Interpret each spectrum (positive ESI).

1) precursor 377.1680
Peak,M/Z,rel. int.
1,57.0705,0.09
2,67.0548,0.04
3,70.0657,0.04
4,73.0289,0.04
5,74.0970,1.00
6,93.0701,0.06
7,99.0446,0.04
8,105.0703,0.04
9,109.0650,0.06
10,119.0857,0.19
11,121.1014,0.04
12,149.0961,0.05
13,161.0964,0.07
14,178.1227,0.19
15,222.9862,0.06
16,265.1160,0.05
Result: By mass alone: 119.0857 C9H11+, 109.0650 C7H9O+, 93.0701 C7H9+, 74.0970 C4H12N+, 57.0705 C4H9+. Candidate ion formulas, none certain: C17H26N2NaO6+ 0.13. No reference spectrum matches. Observed at 256 s.

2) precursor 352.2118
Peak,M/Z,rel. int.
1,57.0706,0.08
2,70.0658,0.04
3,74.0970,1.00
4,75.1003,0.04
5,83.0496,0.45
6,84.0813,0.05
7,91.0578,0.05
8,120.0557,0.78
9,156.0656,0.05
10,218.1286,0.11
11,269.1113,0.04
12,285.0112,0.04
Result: Tentative composition C19H30NO5+. (p = 0.82). Observed at 256 s.
Peak formulas, by exact mass: 57.0706 = C4H9+; 70.0658 = C4H8N+; 74.0970 = C4H12N+; 83.0496 = C5H7O+; 84.0813 = C5H10N+; 156.0656 = C7H10NO3+ loss of C12H20O2

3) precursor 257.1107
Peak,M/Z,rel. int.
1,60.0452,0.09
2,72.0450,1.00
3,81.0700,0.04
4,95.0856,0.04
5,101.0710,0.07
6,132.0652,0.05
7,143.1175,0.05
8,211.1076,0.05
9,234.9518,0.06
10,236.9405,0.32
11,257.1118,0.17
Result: By mass alone: 101.0710 C4H9N2O+, 72.0450 C3H6NO+. No confident formula. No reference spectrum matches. Observed at 255 s.

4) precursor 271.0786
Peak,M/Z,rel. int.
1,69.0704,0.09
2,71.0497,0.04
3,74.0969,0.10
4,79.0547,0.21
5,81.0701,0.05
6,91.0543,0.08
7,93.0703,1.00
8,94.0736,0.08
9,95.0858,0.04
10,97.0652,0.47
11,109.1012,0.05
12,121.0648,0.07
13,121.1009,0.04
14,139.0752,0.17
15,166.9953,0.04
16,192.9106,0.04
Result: Candidate ion formulas, none certain: C16H15O2S+ 0.56; C10H16NaO7+ 0.25. The first would be C16H14O2S as [M+H]+. Under C16H15O2S+: fragment formulas: 139.0752 C8H11O2+, 121.0648 C8H9O+, 97.0652 C6H9O+, 93.0703 C7H9+, 91.0543 C7H7+, 81.0701 C6H9+, 79.0547 C6H7+, 71.0497 C4H7O+, 69.0704 C5H9+. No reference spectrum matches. Observed at 249 s.

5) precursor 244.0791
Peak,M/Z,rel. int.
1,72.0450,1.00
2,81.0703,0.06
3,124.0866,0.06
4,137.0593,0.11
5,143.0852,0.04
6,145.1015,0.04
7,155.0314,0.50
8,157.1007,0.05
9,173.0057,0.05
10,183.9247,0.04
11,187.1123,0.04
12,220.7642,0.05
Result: By mass alone: 72.0450 C3H6NO+. No confident formula. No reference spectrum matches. Observed at 257 s.

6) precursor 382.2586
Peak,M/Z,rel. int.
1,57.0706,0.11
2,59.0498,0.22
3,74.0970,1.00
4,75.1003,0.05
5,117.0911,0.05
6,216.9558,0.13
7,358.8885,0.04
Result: Tentative composition C21H36NO5+. (p = 0.80). Observed at 247 s.
Peak formulas, by exact mass: 57.0706 = C4H9+; 59.0498 = C3H7O+; 74.0970 = C4H12N+; 117.0911 = C6H13O2+

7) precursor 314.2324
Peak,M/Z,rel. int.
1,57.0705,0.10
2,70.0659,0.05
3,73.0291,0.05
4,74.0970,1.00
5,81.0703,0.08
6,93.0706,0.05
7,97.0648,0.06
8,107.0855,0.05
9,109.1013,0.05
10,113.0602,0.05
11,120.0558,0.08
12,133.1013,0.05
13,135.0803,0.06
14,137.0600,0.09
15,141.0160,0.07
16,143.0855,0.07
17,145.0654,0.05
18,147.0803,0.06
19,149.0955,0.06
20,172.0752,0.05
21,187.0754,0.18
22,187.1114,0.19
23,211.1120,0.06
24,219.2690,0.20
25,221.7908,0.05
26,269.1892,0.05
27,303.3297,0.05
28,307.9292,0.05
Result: Tentative composition C17H32NO4+. (p = 0.84). Observed at 247 s.
Peak formulas, by exact mass: 57.0705 = C4H9+; 70.0659 = C4H8N+; 73.0291 = C3H5O2+; 74.0970 = C4H12N+; 81.0703 = C6H9+; 93.0706 = C7H9+; 97.0648 = C6H9O+; 107.0855 = C8H11+; 109.1013 = C8H13+; 113.0602 = C6H9O2+; 133.1013 = C10H13+ loss of C7H19NO4; 135.0803 = C9H11O+ loss of C8H21NO3; 137.0600 = C8H9O2+ loss of C9H23NO2; 143.0855 = C11H11+ loss of C6H21NO4; 145.0654 = C10H9O+ loss of C7H23NO3; 147.0803 = C10H11O+ loss of C7H21NO3

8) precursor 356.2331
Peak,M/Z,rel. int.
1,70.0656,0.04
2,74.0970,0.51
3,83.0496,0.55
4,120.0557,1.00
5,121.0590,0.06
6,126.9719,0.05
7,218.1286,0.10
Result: Candidate ion formulas, none certain: C21H30N3O2+ 0.74. The first would be C21H29N3O2 as [M+H]+. Under C21H30N3O2+: assigned ions: 218.1286 C12H16N3O+, 120.0557 C6H6N3+, 83.0496 C5H7O+, 74.0970 C4H12N+, 70.0656 C4H8N+. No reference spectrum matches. Observed at 257 s.

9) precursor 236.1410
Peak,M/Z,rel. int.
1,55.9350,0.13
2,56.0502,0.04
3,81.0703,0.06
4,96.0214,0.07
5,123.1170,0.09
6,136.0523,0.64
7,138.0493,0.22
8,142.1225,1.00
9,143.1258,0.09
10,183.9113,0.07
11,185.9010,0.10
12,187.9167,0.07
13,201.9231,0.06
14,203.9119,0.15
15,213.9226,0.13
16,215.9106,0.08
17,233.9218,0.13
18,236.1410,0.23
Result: Tentative composition C11H23ClNO2+. A better scan would help confirm this. (p = 0.71). Observed at 250 s.
Candidates for C11H22ClNO2 [M+H]+, with the chance of each: CC1(C)CC(O)CC(C)(C)N1OCCCl (in silico), p=0.12; other, p=0.88
Peak formulas, by exact mass: 56.0502 = C3H6N+ loss of C8H17ClO2; 81.0703 = C6H9+ loss of C5H14ClNO2; 96.0214 = C2H7ClNO+ loss of C9H16O; 123.1170 = C9H15+ loss of C2H8ClNO2; 136.0523 = C5H11ClNO+ loss of C6H12O; 142.1225 = C8H16NO+ loss of C3H7ClO; 236.1410 = precursor

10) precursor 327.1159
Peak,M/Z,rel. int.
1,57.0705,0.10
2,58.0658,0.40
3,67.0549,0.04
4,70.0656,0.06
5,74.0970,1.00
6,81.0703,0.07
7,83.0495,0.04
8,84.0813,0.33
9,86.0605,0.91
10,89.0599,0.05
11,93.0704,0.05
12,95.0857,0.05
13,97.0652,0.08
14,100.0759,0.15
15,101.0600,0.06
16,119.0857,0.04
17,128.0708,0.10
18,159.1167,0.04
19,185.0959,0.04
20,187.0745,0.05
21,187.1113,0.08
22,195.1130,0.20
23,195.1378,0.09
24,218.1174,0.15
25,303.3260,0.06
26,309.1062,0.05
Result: Candidate ion formulas, none certain: C18H19N2O2S+ 0.72; C12H20N2NaO7+ 0.28. The first would be C18H18N2O2S as [M+H]+. Under C18H19N2O2S+: main product ions: 309.1062 C18H17N2OS+, 218.1174 C13H16NO2+, 195.1130 C10H15N2O2+, 187.1113 C13H15O+, 185.0959 C13H13O+, 159.1167 C12H15+, 128.0708 C6H10NO2+, 119.0857 C9H11+, 101.0600 C5H9O2+, 100.0759 C5H10NO+, 97.0652 C6H9O+, 95.0857 C7H11+, 93.0704 C7H9+, 86.0605 C4H8NO+, 84.0813 C5H10N+, 83.0495 C5H7O+, 81.0703 C6H9+, 74.0970 C4H12N+, 70.0656 C4H8N+, 67.0549 C5H7+, 58.0658 C3H8N+, 57.0705 C4H9+. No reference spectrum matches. Observed at 259 s.

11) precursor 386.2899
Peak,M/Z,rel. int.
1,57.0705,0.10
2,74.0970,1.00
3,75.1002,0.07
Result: Tentative composition C21H40NO5+. (p = 0.66). Observed at 250 s.
Peak formulas, by exact mass: 57.0705 = C4H9+

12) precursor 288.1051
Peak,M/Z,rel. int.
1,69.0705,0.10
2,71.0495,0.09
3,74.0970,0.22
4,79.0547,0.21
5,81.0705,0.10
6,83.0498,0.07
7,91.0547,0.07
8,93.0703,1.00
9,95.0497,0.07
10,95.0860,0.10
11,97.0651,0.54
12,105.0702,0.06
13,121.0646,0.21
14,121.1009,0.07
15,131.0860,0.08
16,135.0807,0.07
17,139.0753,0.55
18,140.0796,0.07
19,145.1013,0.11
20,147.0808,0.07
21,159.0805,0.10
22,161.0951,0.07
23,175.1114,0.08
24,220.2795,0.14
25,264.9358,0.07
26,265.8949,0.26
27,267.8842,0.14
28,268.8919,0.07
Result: By mass alone: 159.0805 C11H11O+, 145.1013 C11H13+, 135.0807 C9H11O+, 131.0860 C10H11+, 105.0702 C8H9+, 97.0651 C6H9O+, 95.0860 C7H11+, 95.0497 C6H7O+, 93.0703 C7H9+, 91.0547 C7H7+, 83.0498 C5H7O+, 81.0705 C6H9+, 79.0547 C6H7+, 74.0970 C4H12N+, 71.0495 C4H7O+, 69.0705 C5H9+. No confident formula. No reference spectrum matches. Observed at 249 s.

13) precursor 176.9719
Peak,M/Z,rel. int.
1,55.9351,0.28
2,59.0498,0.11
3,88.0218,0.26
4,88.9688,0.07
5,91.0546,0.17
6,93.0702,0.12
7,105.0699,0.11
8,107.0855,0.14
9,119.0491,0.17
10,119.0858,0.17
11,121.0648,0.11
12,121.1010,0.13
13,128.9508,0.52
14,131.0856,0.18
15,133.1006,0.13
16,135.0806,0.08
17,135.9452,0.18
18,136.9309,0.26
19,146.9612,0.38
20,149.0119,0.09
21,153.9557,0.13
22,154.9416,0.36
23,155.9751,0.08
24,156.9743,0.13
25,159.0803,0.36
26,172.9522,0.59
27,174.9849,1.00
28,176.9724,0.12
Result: Probably not a sample metabolite as such: iron adduct ion, FeC4H6N2ONa+. (p = 0.95). Observed at 251 s.

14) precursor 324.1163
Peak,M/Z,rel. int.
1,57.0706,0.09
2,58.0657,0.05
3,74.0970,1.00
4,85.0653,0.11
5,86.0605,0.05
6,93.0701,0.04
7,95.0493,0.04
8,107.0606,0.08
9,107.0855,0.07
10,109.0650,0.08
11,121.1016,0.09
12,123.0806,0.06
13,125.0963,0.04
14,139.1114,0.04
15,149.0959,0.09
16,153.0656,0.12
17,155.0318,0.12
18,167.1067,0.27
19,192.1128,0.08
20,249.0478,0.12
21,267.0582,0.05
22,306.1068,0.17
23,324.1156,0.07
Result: Neutral losses: H2O to 306.1068. By mass alone: 123.0806 C8H11O+, 121.1016 C9H13+, 109.0650 C7H9O+, 107.0855 C8H11+, 107.0606 C6H7N2+, 85.0653 C5H9O+, 74.0970 C4H12N+. Candidate ion formulas, none certain: C12H19N3NaO6+ 0.10. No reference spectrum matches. Observed at 249 s.

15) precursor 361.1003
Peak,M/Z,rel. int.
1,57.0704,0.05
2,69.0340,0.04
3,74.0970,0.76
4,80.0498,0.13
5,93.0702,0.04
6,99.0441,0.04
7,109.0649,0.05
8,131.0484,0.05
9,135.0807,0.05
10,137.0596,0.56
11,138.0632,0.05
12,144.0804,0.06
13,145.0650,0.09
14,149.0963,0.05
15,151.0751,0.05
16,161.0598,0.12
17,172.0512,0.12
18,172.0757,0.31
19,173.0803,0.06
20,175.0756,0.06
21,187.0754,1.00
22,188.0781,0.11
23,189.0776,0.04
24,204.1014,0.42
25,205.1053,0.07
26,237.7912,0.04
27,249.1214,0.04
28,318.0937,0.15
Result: By mass alone: 149.0963 C10H13O+, 145.0650 C10H9O+, 135.0807 C9H11O+, 109.0649 C7H9O+, 80.0498 C5H6N+, 74.0970 C4H12N+. No confident formula. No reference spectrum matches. Observed at 246 s.

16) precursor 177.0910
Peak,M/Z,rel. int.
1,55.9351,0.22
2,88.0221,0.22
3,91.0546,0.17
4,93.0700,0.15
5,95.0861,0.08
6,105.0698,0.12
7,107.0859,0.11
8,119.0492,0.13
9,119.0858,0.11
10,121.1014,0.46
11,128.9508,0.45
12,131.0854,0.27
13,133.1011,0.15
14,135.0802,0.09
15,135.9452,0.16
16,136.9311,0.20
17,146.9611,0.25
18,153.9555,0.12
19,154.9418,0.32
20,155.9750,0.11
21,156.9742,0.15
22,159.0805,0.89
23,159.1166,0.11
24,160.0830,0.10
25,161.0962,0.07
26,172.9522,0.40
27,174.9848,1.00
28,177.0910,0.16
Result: Tentative composition C11H13O2+. Much of the strong signal is not assigned to this ion. Observed at 259 s.

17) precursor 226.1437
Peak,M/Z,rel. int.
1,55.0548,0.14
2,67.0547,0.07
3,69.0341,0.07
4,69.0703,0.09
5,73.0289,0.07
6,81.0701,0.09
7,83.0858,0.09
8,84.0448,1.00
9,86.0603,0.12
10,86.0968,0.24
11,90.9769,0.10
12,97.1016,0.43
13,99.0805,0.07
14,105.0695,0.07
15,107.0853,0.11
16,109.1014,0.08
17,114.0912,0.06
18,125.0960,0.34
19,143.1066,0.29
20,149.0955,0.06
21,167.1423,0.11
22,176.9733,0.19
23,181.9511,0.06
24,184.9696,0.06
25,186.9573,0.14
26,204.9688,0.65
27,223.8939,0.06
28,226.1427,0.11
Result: Tentative composition C12H20NO3+. (p = 0.84). Observed at 250 s.
Peak formulas, by exact mass: 55.0548 = C4H7+ loss of C8H13NO3; 67.0547 = C5H7+ loss of C7H13NO3; 69.0341 = C4H5O+ loss of C8H15NO2; 69.0703 = C5H9+ loss of C7H11NO3; 73.0289 = C3H5O2+ loss of C9H15NO; 81.0701 = C6H9+ loss of C6H11NO3; 83.0858 = C6H11+ loss of C6H9NO3; 84.0448 = C4H6NO+ loss of C8H14O2; 86.0603 = C4H8NO+ loss of C8H12O2; 86.0968 = C5H12N+ loss of C7H8O3; 97.1016 = C7H13+ loss of C5H7NO3; 99.0805 = C6H11O+ loss of C6H9NO2; 105.0695 = C8H9+ loss of C4H11NO3; 107.0853 = C8H11+ loss of C4H9NO3; 109.1014 = C8H13+ loss of C4H7NO3; 114.0912 = C6H12NO+ loss of C6H8O2; 125.0960 = C8H13O+ loss of C4H7NO2; 143.1066 = C8H15O2+ loss of C4H5NO; 226.1427 = precursor

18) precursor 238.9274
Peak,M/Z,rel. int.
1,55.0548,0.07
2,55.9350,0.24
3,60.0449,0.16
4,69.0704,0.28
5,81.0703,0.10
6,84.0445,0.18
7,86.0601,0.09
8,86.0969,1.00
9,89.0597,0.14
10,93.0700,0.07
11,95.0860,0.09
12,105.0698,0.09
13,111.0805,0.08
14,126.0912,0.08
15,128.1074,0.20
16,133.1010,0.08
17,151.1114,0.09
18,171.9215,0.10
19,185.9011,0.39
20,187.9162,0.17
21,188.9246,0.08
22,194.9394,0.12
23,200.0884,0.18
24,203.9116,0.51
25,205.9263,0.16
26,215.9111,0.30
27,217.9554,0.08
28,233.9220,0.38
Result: Neutral losses: CO2 to 194.9394. No confident formula. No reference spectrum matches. Observed at 250 s.

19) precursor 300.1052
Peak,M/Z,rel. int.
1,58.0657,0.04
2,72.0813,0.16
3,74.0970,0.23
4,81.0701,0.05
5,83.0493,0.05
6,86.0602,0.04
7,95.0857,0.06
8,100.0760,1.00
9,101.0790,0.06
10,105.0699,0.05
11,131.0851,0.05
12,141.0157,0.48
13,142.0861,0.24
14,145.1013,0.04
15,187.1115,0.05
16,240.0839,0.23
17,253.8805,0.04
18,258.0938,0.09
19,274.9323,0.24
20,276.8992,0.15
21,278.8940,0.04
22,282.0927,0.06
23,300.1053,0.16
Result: Neutral losses: C2H4O2 to 240.0839. By mass alone: 100.0760 C5H10NO+, 95.0857 C7H11+, 83.0493 C5H7O+, 74.0970 C4H12N+, 72.0813 C4H10N+. No confident formula. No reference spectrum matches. Observed at 258 s.

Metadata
Source given for the study: environmental samples
Mass spectrometer: Q Exactive HF
Study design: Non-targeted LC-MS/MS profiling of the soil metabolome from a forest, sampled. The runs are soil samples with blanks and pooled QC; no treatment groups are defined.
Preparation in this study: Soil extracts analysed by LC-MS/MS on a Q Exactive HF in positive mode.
Setting: forest
Material: forest soil
Method: positive mode LC-MS/MS, Q Exactive HF
Data set: Tuebingen Forest Soil Meta-Metabolome
